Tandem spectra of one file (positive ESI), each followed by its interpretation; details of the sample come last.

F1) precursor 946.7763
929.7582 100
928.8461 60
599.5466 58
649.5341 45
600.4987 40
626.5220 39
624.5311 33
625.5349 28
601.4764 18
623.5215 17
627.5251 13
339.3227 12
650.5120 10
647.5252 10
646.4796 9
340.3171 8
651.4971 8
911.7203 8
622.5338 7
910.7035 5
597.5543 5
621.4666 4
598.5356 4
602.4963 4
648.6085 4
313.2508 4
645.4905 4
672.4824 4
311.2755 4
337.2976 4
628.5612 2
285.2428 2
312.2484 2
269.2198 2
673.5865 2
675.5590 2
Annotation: Tentative composition C61H102NO6+. What was isolated is the M+2 isotope of that ion. Elutes at 1591 s.

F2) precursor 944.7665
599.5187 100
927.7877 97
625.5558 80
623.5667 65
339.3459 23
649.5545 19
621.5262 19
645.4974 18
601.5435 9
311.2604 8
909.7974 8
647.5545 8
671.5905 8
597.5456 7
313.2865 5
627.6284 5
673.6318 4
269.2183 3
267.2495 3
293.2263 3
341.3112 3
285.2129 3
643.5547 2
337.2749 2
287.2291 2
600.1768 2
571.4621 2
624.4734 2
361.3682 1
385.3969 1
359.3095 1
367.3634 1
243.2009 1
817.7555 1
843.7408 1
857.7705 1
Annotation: C61H102NO6+; most likely C61H98O6 as [M+NH4]+. No structure assigned. Likely class: Glycerolipids. Elutes at 1593 s.
Fragment ions: 649.5545 C44H73O3+; 645.4974 C39H67NO6+•; 627.6284 C40H83O4+; 625.5558 C42H73O3+; 621.5262 C45H67N+•; 599.5187 C43H67O+; 597.5456 C37H73O5+

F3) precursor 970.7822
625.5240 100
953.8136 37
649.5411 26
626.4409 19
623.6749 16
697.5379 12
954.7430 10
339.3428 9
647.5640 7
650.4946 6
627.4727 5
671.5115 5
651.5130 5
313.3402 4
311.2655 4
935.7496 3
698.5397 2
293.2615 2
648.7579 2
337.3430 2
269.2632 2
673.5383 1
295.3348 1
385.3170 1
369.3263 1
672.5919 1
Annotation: Composition C63H104NO6+; not identified further. Elutes at 1595 s.

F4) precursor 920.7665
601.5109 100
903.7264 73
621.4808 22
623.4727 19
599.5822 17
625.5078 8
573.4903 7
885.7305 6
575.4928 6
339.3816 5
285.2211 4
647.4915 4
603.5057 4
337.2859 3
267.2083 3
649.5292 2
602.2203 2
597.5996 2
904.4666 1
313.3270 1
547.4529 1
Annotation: Composition C59H102NO6+; not identified further. Elutes at 1597 s.

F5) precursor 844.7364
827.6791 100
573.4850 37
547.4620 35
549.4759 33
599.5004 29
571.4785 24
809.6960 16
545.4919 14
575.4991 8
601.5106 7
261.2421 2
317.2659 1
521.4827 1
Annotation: Composition C53H98NO6+; not identified further. Elutes at 1599 s.

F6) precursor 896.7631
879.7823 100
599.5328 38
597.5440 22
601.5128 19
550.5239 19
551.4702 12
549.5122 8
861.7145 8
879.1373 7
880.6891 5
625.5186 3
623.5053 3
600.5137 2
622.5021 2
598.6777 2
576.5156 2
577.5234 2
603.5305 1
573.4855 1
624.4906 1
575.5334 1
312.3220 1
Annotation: Tentative composition C57H100NO6+. What was isolated is the M+2 isotope of that ion. Elutes at 1602 s.

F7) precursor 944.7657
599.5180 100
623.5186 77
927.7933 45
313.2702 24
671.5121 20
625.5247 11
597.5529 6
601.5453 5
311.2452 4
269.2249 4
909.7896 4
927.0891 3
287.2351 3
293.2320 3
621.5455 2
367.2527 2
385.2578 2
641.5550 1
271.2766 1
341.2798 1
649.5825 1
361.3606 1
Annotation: Tentative composition C61H102NO6+. Elutes at 1602 s.
Fragment ions: 671.5121 C41H69NO6+•; 623.5186 C45H67O+; 599.5180 C43H67O+

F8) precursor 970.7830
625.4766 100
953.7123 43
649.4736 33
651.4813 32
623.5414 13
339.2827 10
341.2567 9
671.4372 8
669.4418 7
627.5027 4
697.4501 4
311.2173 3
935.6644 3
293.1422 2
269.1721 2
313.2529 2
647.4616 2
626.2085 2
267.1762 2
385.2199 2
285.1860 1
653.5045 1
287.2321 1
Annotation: Composition C63H104NO6+; not identified further. Elutes at 1604 s.

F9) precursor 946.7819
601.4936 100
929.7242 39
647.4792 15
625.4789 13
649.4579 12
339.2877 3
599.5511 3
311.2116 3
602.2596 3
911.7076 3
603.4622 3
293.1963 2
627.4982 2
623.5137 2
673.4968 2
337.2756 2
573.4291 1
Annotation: Tentative composition C61H104NO6+. Elutes at 1608 s.

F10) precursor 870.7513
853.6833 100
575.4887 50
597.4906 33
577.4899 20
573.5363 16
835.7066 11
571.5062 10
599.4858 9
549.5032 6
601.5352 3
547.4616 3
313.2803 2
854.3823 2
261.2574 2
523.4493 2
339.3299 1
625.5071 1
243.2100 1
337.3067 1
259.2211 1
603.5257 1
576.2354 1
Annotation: Tentative composition C55H100NO6+. Much of the strong signal is not assigned to this ion. Elutes at 1610 s.

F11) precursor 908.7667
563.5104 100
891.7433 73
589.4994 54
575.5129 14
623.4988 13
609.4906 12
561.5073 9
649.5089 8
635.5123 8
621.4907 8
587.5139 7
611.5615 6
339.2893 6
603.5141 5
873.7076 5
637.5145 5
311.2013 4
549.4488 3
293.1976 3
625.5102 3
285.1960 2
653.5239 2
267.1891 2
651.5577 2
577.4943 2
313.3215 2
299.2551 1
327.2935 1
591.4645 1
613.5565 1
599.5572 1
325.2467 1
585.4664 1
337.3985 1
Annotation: Composition C58H102NO6+; not identified further. Elutes at 1614 s.
Fragment ions: 891.7433 C58H99O6+ (NH3 lost); 611.5615 C38H75O5+; 603.5141 C42H67O2+; 589.4994 C41H65O2+; 561.5073 C33H69O6+; 339.2893 C21H39O3+; 311.2013 C21H27O2+

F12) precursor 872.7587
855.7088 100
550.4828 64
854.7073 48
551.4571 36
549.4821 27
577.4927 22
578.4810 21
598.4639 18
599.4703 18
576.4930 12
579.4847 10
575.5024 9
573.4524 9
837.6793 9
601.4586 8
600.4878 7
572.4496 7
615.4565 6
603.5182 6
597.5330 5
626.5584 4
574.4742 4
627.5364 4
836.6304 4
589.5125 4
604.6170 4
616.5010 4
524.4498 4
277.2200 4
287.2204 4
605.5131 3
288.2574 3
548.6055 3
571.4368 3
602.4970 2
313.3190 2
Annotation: Tentative composition C55H100NO6+. What was isolated is the M+2 isotope of that ion. Elutes at 1615 s.

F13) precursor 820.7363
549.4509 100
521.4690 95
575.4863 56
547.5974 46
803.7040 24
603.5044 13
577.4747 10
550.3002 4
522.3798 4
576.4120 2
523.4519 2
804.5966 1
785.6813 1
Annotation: Composition C51H98NO6+; not identified further. A better scan would help confirm this. Elutes at 1617 s.

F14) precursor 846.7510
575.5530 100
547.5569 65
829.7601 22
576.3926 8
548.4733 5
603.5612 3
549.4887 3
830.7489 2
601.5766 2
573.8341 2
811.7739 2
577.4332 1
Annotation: Tentative composition C53H100NO6+. A better scan would help confirm this. Elutes at 1617 s.

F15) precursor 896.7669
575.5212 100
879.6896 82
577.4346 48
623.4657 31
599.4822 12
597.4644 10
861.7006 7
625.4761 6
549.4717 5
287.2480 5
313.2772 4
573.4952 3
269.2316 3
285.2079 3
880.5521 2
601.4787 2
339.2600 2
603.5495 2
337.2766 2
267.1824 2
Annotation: Tentative composition C57H102NO6+. Elutes at 1619 s.

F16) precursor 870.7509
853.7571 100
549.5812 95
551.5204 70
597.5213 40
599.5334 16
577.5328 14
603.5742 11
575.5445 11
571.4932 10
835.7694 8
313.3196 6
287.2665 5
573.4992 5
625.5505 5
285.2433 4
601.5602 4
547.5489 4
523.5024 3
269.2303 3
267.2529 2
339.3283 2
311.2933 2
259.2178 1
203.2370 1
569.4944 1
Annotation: Tentative composition C55H100NO6+. Elutes at 1619 s.

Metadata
Organism or sample type: Homo sapiens
Extract: modified Folch chloroform/methanol
Method: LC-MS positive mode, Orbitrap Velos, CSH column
Material: plasma
Title: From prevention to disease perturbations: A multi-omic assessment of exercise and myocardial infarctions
